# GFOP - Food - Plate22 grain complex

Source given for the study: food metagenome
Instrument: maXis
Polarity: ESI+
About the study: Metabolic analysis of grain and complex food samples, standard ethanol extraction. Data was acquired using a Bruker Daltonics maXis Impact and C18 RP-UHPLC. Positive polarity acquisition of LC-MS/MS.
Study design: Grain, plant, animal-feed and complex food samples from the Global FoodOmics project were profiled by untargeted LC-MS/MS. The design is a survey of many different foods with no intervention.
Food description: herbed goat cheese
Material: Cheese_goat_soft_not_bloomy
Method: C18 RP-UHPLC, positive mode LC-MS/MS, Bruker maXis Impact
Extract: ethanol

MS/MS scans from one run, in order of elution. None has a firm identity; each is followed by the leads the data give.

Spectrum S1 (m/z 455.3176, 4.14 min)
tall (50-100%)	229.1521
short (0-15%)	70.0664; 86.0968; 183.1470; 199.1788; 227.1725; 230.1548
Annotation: By mass alone: 86.0968 C5H12N+, 70.0664 C4H8N+.

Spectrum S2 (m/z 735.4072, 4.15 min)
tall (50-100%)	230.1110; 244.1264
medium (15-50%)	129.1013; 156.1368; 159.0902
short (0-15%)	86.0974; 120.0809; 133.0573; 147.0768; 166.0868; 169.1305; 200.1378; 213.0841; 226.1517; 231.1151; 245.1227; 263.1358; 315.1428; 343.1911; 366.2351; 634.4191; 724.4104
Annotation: By mass alone: 86.0974 C5H12N+.

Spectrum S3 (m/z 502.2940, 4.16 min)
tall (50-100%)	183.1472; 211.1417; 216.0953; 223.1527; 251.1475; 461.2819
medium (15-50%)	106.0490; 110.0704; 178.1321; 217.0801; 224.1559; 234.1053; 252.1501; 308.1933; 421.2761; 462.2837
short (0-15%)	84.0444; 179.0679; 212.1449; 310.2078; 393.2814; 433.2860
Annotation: By mass alone: 106.0490 C3H8NO3+.

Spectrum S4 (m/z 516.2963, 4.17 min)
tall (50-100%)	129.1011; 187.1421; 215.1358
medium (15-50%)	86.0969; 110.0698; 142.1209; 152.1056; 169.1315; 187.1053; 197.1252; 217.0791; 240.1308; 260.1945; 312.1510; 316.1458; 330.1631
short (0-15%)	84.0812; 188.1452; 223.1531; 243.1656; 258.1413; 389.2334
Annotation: By mass alone: 86.0969 C5H12N+, 84.0812 C5H10N+.

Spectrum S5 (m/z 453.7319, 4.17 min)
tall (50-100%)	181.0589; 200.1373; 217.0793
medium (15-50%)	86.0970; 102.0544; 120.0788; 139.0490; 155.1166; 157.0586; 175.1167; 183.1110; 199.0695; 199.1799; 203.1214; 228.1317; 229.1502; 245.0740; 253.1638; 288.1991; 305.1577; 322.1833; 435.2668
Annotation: By mass alone: 102.0544 C4H8NO2+, 86.0970 C5H12N+.

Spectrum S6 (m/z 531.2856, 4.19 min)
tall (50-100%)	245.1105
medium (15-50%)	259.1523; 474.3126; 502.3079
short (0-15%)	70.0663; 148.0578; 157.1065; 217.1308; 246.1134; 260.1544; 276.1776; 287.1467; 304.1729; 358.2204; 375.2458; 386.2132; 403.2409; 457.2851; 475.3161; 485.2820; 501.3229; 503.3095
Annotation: By mass alone: 70.0663 C4H8N+. Ranked ion formulas (unconfirmed): C29H43N2O5S+, score 0.24.

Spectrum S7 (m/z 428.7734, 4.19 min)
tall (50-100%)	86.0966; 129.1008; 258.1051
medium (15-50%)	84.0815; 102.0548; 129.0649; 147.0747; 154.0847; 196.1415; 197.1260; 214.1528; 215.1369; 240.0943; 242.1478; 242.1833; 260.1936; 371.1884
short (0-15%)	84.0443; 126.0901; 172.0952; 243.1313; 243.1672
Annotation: By mass alone: 147.0747 C5H11N2O3+, 102.0548 C4H8NO2+, 86.0966 C5H12N+, 84.0815 C5H10N+.

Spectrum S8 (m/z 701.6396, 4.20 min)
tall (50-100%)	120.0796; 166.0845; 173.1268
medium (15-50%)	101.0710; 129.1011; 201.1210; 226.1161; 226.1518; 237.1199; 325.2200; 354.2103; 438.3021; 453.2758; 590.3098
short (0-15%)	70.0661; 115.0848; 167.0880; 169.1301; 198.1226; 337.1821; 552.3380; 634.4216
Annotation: By mass alone: 115.0848 C5H11N2O+, 101.0710 C4H9N2O+, 70.0661 C4H8N+.

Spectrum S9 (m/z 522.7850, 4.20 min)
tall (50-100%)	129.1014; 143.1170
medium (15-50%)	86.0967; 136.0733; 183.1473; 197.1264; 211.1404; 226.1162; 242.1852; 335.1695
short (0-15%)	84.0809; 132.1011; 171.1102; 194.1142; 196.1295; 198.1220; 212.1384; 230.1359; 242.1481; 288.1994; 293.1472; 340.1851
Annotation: By mass alone: 86.0967 C5H12N+, 84.0809 C5H10N+.

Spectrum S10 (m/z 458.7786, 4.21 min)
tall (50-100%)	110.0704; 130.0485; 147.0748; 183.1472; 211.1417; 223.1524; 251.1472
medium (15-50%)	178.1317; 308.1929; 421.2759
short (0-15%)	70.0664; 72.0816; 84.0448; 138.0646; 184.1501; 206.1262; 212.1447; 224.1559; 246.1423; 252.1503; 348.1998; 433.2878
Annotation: By mass alone: 147.0748 C5H11N2O3+, 84.0448 C4H6NO+, 72.0816 C4H10N+, 70.0664 C4H8N+.

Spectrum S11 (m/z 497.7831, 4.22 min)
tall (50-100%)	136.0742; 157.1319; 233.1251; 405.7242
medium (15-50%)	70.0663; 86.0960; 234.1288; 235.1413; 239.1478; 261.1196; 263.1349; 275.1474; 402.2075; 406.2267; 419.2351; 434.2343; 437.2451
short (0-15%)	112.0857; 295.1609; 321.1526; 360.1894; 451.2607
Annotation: By mass alone: 86.0960 C5H12N+, 70.0663 C4H8N+.

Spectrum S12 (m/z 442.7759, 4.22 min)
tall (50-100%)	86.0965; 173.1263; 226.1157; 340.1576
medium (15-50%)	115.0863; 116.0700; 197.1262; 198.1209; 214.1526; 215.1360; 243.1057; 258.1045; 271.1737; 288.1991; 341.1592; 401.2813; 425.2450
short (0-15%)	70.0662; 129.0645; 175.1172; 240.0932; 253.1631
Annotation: By mass alone: 116.0700 C5H10NO2+, 115.0863 C5H11N2O+, 86.0965 C5H12N+, 70.0662 C4H8N+.

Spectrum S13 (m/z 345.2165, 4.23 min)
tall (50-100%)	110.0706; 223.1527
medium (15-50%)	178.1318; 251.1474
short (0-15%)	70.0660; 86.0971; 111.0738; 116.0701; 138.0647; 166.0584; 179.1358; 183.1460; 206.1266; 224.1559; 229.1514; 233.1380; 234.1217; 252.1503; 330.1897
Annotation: Probably not a sample metabolite as such: magnesium adduct ion, MgC13H34N2O5Na+.

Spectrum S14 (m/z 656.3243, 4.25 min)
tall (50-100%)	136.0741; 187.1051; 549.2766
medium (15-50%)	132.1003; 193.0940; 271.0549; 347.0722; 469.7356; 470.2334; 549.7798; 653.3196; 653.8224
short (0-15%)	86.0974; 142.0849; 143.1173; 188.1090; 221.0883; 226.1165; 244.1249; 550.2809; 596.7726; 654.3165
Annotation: By mass alone: 86.0974 C5H12N+.

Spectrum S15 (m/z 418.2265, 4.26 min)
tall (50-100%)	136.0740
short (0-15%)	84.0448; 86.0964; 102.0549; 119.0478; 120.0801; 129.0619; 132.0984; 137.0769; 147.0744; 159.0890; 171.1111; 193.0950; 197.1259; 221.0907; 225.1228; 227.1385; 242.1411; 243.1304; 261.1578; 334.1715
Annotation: By mass alone: 86.0964 C5H12N+, 84.0448 C4H6NO+.

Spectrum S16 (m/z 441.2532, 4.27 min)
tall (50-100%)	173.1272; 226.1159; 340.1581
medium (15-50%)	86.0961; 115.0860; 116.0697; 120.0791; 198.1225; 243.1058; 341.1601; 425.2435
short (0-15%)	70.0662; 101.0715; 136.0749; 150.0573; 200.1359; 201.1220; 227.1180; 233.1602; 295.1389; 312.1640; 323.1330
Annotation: By mass alone: 116.0697 C5H10NO2+, 115.0860 C5H11N2O+, 101.0715 C4H9N2O+, 86.0961 C5H12N+, 70.0662 C4H8N+.

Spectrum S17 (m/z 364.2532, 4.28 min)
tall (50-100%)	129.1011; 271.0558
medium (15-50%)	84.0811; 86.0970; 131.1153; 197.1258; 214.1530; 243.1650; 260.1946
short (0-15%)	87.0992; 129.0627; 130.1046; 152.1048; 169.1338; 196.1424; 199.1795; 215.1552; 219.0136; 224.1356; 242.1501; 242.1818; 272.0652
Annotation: By mass alone: 86.0970 C5H12N+, 84.0811 C5H10N+.

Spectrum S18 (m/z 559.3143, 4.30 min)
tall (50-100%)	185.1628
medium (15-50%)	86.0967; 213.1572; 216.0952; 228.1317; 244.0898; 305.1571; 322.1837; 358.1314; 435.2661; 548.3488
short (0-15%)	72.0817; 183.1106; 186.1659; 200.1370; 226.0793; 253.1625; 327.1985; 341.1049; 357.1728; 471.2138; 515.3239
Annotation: By mass alone: 86.0967 C5H12N+, 72.0817 C4H10N+.

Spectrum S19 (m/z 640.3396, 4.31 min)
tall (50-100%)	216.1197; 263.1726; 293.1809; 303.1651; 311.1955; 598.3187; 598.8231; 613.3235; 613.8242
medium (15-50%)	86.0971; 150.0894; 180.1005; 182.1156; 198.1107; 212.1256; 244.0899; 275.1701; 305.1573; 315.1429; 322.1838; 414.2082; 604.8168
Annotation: By mass alone: 86.0971 C5H12N+.

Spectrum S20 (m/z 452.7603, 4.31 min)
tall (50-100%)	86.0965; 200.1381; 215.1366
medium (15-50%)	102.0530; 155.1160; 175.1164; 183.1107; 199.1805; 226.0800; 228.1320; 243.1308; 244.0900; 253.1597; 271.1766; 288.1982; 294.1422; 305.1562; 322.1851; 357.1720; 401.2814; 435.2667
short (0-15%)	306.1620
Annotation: By mass alone: 102.0530 C4H8NO2+, 86.0965 C5H12N+.

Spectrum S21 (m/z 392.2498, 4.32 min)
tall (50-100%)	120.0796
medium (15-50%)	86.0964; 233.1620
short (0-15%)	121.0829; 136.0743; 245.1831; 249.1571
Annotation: [M+H]+ of C21H33N3O4; a weak lead is Phe-Leu-Ile, CCC(C)C(NC(=O)C(CC(C)C)NC(=O)C(N)Cc1ccccc1)C(=O)O or something close to it. Class: Polypeptides.
Peak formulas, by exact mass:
- 86.0964 = C5H12N+
- 120.0796 = C8H10N+
- 136.0743 = C8H10NO+
- 245.1831 = C12H25N2O3+

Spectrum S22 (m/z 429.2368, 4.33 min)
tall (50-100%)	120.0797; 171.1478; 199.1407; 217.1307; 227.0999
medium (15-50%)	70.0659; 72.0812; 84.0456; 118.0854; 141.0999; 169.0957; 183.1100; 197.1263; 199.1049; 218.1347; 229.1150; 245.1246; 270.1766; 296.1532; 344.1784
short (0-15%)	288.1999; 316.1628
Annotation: By mass alone: 118.0854 C5H12NO2+, 84.0456 C4H6NO+, 72.0812 C4H10N+, 70.0659 C4H8N+.
